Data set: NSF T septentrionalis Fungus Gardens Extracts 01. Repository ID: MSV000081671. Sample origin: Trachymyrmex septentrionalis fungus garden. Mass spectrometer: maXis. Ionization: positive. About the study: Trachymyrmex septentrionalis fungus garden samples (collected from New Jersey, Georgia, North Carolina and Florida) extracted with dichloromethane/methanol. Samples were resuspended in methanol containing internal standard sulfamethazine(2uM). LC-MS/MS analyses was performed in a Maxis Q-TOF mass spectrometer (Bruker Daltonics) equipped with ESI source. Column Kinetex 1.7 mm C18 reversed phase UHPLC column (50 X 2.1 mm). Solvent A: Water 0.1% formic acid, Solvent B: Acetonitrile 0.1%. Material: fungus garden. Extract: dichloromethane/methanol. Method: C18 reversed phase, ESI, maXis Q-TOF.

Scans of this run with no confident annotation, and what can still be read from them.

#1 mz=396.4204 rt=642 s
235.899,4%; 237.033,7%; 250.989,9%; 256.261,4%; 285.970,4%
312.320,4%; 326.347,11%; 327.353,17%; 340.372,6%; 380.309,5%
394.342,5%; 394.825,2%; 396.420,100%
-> Best ion formula, uncertain: C26H54NO+. This scan alone may not settle the call.

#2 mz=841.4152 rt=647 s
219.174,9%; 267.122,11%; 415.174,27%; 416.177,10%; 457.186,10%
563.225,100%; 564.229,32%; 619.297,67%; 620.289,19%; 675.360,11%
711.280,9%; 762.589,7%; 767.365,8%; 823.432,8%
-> Tentatively CC(C)(C)c1cc(CCC(=O)OCC(COC(=O)CCc2ccc(O)cc2)(COC(=O)CCc2ccc(O)cc2)COC(=O)CCc2ccc(O)cc2)cc(C(C)(C)C)c1O (C49H60O12, [M+H]+). This scan alone may not settle the call. Confidence 0.59.
Candidates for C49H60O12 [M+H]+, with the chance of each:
  CC(C)(C)c1cc(CCC(=O)OCC(COC(=O)CCc2ccc(O)cc2)(COC(=O)CCc2ccc(O)cc2)COC(=O)CCc2ccc(O)cc2)cc(C(C)(C)C)c1O (0.59)
  other (0.41)

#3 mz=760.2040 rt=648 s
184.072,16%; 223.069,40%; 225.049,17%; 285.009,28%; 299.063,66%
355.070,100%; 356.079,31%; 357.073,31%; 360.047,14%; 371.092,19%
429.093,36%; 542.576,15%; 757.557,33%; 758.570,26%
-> Likely siloxane background ion. This scan alone may not settle the call. Confidence 0.93.

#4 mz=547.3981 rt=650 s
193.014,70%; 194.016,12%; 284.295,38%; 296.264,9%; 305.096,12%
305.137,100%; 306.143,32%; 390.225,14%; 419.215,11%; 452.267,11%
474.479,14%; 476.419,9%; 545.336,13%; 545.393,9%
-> [M+H]+ of C33H54O6; a weak lead is Tris(2-ethylhexyl)trimellitate, CCCCC(CC)COC(=O)c1ccc(C(=O)OCC(CC)CCCC)c(C(=O)OCC(CC)CCCC)c1 or something close to it. Confidence 0.58.
Candidates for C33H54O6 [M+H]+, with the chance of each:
  Tris(2-ethylhexyl)trimellitate, CCCCC(CC)COC(=O)c1ccc(C(=O)OCC(CC)CCCC)c(C(=O)OCC(CC)CCCC)c1 (0.31)
  trioctyl benzene-1,2,4-tricarboxylate, CCCCCCCCOC(=O)c1ccc(C(=O)OCCCCCCCC)c(C(=O)OCCCCCCCC)c1 (0.26)
  CCCCCC(C)COC(=O)c1ccc(C(=O)OCCC(C)CCCC)c(C(=O)OCCCCC(C)CC)c1 (0.05)
  other (0.38)

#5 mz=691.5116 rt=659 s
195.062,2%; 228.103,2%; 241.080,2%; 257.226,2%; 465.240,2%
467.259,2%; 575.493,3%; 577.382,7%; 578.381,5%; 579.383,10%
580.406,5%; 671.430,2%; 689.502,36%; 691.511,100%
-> Best ion formula, uncertain: C39H72NaO8+. Another ion of the same compound would help confirm this.

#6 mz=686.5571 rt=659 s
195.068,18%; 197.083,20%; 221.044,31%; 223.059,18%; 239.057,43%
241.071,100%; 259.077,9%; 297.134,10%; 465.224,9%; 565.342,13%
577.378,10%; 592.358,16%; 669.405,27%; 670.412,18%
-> Best ion formula, uncertain: C39H76NO8+. This scan alone may not settle the call. Confidence 0.78.

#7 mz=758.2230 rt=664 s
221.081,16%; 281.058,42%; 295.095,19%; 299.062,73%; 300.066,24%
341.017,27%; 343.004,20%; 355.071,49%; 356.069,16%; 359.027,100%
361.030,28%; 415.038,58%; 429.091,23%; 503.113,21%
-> Likely siloxane background ion. This scan alone may not settle the call. Confidence 0.93.

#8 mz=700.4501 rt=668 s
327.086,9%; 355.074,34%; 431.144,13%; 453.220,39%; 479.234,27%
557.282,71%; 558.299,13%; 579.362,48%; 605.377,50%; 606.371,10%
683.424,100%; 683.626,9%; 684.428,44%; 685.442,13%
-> Mass differences fit NH3 to 683.424.

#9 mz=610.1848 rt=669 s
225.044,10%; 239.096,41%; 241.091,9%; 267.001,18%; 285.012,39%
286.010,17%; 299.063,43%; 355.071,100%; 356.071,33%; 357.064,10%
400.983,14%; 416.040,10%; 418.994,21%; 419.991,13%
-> Likely siloxane background ion. This scan alone may not settle the call. Confidence 0.93.

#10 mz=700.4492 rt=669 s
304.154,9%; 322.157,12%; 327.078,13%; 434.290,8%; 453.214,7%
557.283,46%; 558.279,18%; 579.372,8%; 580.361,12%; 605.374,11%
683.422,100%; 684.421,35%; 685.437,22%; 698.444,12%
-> Mass differences fit NH3 to 683.422.

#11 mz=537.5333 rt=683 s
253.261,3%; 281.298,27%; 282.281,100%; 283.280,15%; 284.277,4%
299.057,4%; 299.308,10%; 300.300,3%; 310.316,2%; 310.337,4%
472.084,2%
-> Composition C34H69N2O2+; not identified further. This scan alone may not settle the call.

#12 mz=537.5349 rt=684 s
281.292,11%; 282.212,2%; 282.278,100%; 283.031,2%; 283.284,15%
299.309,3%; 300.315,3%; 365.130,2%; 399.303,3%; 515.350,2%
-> [M+H]+ of C34H68N2O2; a weak lead is N-[2-(hexadecanoylamino)ethyl]hexadecanamide, CCCCCCCCCCCCCCCC(=O)NCCNC(=O)CCCCCCCCCCCCCCC or something close to it. Likely class: Fatty Acyls. This scan alone may not settle the call. Confidence 0.53.
Candidates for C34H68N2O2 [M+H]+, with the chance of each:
  N-[2-(hexadecanoylamino)ethyl]hexadecanamide, CCCCCCCCCCCCCCCC(=O)NCCNC(=O)CCCCCCCCCCCCCCC (0.53)
  other (0.47)

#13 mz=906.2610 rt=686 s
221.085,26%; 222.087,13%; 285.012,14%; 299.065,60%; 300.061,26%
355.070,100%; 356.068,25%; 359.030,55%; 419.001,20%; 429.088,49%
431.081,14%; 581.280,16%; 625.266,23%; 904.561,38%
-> Likely siloxane background ion. This scan alone may not settle the call. Confidence 0.93.

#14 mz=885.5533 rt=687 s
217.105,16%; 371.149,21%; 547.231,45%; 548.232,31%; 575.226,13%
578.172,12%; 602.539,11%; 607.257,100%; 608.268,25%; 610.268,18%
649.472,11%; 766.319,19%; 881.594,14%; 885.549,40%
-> C55H73N4O6+; most likely C55H72N4O6 as [M+H]+. No structure assigned. Confidence 0.79.
Candidates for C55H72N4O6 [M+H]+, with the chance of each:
  Pheophytin-b, C=Cc1c(C)c2cc3nc(c4c5[nH]c(cc6nc(cc1[nH]2)C(C=O)=C6CC)c(C)c5C(=O)C4C(=O)OC)C(CCC(=O)OCC=C(C)CCCC(C)CCCC(C)CCCC(C)C)C3C (0.30)
  C=CC1=C(C)c2cc3[nH]c(c4c5nc(cc6[nH]c(cc1n2)c(C=O)c6CC)C(C)=C5C(=O)C4C(=O)OC)C(CCC(=O)OCC=C(C)CCCC(C)CCCC(C)CCCC(C)C)C3C (0.07)
  C=CC1=C(C)C2=NC1=CC1=NC(=C(CC)C1=CO)C=c1[nH]c3c(c1C)C(=O)C(C(=O)OC)C=3C1=NC(=C2)C(C)C1CCC(=O)OCC=C(C)CCCC(C)CCCC(C)CCCC(C)C (0.05)
  CCC1=C(C)c2cc3[nH]c(cc4nc(c5c6[nH]c(cc1n2)c(C)c6C(O)=C5C(=O)OC)C(CCC(=O)OCC=C(C)CCCC(C)CCCC(C)CCCC(C)C)=C4C)c(C)c3C(C)=O (0.04)
  C=Cc1c(C=O)c2cc3nc(c4c5[nH]c(cc6nc(cc1[nH]2)C(C)=C6CC)c(C)c5C(O)=C4C(=O)OC)C(CCC(=O)OCC=C(C)CCCC(C)CCCC(C)CCCC(C)C)C3C (0.03)
  other (0.51)

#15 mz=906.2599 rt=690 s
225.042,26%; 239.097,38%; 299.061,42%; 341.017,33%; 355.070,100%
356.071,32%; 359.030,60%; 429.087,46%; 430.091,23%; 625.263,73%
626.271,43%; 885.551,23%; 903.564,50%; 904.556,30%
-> Likely siloxane background ion. Confidence 0.95.

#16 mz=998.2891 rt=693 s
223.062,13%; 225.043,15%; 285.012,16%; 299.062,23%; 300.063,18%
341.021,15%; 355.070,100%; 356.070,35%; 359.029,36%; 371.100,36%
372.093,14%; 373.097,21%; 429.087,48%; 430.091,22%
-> Likely siloxane background ion. Confidence 0.95.

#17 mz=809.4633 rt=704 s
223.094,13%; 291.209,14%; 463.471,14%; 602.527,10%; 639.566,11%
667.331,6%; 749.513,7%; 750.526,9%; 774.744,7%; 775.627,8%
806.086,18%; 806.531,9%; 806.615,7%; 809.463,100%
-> Best ion formula, uncertain: C41H70NaO14+. This scan alone may not settle the call.

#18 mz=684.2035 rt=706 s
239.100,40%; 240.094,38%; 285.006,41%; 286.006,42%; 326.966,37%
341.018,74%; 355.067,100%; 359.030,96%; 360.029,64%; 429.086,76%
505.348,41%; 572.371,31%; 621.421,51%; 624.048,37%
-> Likely siloxane background ion. This scan alone may not settle the call. Confidence 0.93.

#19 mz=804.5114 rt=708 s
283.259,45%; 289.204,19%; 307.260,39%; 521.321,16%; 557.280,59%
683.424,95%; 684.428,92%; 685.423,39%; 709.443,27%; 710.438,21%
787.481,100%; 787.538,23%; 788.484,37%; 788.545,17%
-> Best ion formula, uncertain: C41H74NO14+. Another ion of the same compound would help confirm this. Confidence 0.64.

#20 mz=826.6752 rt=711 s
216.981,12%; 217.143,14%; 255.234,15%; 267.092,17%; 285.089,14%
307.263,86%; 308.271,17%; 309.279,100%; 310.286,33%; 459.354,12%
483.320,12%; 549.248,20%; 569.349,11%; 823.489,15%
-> Best ion formula, uncertain: C48H92NO9+. Another ion of the same compound would help confirm this. Confidence 0.60.

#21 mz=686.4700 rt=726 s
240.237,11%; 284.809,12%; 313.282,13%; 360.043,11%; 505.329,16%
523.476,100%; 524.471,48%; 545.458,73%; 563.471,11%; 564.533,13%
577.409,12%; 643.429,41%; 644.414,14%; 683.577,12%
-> Composition C35H70NNaO8P+; not identified further. This scan alone may not settle the call.
